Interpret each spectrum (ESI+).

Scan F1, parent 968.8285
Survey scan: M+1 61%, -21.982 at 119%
97.076; 4 / 97.101; 3 / 105.070; 3 / 109.101; 4 [C8H13+] / 117.070; 8 [C9H9+] / 121.101; 8 [C9H13+] / 129.070; 4 / 131.085; 11 [C10H11+] / 133.101; 3 / 135.117; 5 [C10H15+] / 145.101; 5 [C11H13+] / 171.117; 3 / 183.117; 5 [C14H15+] / 185.133; 4 [C14H17+] / 187.148; 4 [C14H19+] / 201.164; 10 [C15H21+] / 243.211; 5 [C18H27+] / 265.253; 6 [C18H33O+] / 267.211; 11 [C20H27+] / 277.216; 6 [C18H29O2+] / 285.222; 29 [C20H29O+] / 295.243; 4 [C22H31+] / 313.253; 12 [C22H33O+] / 339.290; 21 [C21H39O3+] / 549.469; 4 / 577.519; 7 [C37H69O4+] / 589.552; 3 / 603.535; 100 [C39H71O4+] / 605.547; 4 / 623.504; 29 [C41H67O4+] / 629.551; 7 [C41H73O4+] / 641.514; 9 [C41H69O5+] / 649.517; 3 / 651.535; 21 [C43H71O4+] / 905.760; 49 [C59H101O6+ (C2H9NO lost)] / 933.790; 24 [C61H105O6+ (H2O + NH3 lost)]
Best ion formula, uncertain: C61H110NO7+. RT = 647 s Collision energy 35.

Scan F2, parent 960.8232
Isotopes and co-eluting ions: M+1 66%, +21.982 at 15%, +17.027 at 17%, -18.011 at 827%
97.101; 12 [C7H13+] / 105.070; 9 [C8H9+] / 107.086; 15 [C8H11+] / 109.101; 18 [C8H13+] / 119.085; 7 [C9H11+] / 121.101; 29 [C9H13+] / 123.117; 8 [C9H15+] / 131.085; 10 [C10H11+] / 133.101; 14 / 135.117; 26 [C10H15+] / 139.112; 7 [C9H15O+] / 145.101; 8 [C11H13+] / 149.132; 10 [C11H17+] / 161.133; 7 [C12H17+] / 163.148; 11 [C12H19+] / 173.133; 8 [C13H17+] / 261.221; 12 [C18H29O+] / 265.253; 20 [C18H33O+] / 277.217; 12 [C18H29O2+] / 289.253; 22 [C20H33O+] / 305.248; 35 [C20H33O2+] / 339.290; 22 [C21H39O3+] / 577.517; 12 [C37H69O4+] / 578.523; 12 / 579.527; 8 / 599.505; 13 [C39H67O4+] / 603.535; 100 [C39H71O4+] / 605.546; 8 / 615.499; 29 [C39H67O5+] / 627.535; 51 [C41H71O4+] / 629.551; 8 [C41H73O4+] / 631.567; 38 [C41H75O4+] / 643.530; 95 [C41H71O5+] / 645.544; 6 [C41H73O5+] / 907.770; 9 / 909.790; 29
Best ion formula, uncertain: C59H110NO8+. RT = 647 s Collision energy 35.

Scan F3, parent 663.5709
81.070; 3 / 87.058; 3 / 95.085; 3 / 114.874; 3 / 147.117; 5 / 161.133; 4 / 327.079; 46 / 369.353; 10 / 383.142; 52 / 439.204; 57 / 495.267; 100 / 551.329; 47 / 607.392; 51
Best ion formula, uncertain: C45H75O3+. This scan alone may not settle the call. Much of the strong signal is not assigned to this ion. RT = 648 s Collision energy 35.

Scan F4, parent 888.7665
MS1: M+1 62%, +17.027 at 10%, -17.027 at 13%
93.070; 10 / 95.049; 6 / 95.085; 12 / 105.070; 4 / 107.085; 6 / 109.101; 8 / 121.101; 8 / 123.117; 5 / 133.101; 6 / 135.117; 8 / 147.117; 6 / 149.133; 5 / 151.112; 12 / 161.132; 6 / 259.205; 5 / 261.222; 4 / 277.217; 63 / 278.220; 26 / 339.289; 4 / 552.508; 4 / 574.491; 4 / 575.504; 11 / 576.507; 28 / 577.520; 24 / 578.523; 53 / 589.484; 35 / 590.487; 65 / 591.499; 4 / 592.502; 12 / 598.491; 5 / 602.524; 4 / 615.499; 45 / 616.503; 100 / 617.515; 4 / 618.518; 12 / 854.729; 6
Ion formula C55H102NO7+; adduct and structure open. RT = 648 s Collision energy 35.

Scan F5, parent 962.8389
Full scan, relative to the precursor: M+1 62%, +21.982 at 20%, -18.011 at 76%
107.086; 6 [C8H11+] / 109.101; 13 [C8H13+] / 119.085; 7 [C9H11+] / 121.101; 13 [C9H13+] / 133.101; 7 / 135.117; 19 [C10H15+] / 139.112; 11 [C9H15O+] / 147.117; 10 [C11H15+] / 261.221; 9 [C18H29O+] / 265.253; 12 [C18H33O+] / 277.217; 40 [C18H29O2+] / 305.248; 11 [C20H33O2+] / 333.244; 9 [C21H33O3+] / 339.290; 16 [C21H39O3+] / 382.992; 6 / 533.420; 7 [C33H57O5+] / 577.520; 19 [C37H69O4+] / 589.486; 12 / 599.507; 11 / 601.520; 22 [C39H69O4+] / 603.535; 46 [C39H71O4+] / 604.538; 10 / 605.551; 100 [C39H73O4+] / 615.498; 56 / 617.515; 92 [C39H69O5+] / 629.539; 8 / 632.571; 9 / 633.572; 9 / 643.531; 26 / 644.533; 11 / 645.540; 10 / 733.819; 7 [C51H105O+] / 756.844; 7 / 844.742; 9 [C53H98NO6+ (C6H14O2 lost)] / 883.773; 9 [C57H103O6+ (C2H9NO2 lost)] / 944.831; 9 [C59H110NO7+ (H2O lost)]
Best ion formula, uncertain: C59H112NO8+. RT = 648 s Collision energy 35.

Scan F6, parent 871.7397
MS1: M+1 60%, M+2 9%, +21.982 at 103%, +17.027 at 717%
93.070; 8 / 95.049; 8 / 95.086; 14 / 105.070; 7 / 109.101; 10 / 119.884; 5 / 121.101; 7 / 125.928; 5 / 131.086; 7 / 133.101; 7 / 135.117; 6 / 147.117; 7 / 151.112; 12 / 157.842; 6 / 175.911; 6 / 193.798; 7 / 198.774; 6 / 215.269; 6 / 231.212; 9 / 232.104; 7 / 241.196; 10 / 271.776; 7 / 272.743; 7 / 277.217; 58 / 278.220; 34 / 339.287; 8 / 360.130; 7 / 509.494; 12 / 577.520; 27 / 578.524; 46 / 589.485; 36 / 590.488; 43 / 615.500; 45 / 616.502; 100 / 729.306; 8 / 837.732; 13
Best ion formula, uncertain: C55H99O7+. RT = 648 s Collision energy 35.

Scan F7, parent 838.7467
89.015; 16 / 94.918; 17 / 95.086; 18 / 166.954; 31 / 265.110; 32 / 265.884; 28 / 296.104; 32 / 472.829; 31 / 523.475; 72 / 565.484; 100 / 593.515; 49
Best ion formula, uncertain: C51H100NO7+. This scan alone may not settle the call. RT = 648 s Collision energy 35.

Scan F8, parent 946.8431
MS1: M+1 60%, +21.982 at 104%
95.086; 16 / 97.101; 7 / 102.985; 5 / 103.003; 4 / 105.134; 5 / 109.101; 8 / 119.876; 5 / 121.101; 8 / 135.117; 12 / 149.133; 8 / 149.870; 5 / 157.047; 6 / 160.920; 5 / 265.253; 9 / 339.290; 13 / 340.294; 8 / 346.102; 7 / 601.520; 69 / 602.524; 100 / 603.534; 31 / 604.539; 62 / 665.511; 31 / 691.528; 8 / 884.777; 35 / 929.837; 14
Best ion formula, uncertain: C59H112NO7+. This scan alone may not settle the call. RT = 648 s Collision energy 35.

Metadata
Source: Homo sapiens
Mass spectrometer: Obitrap ID-X Tribrid
Run details: material: tibial bone; time: 2-10 days (fresh, pre-placement); decomposition stage: Fresh; clinical group: deceased body donor; method: reversed-phase C18, positive ESI, lipidomics
Data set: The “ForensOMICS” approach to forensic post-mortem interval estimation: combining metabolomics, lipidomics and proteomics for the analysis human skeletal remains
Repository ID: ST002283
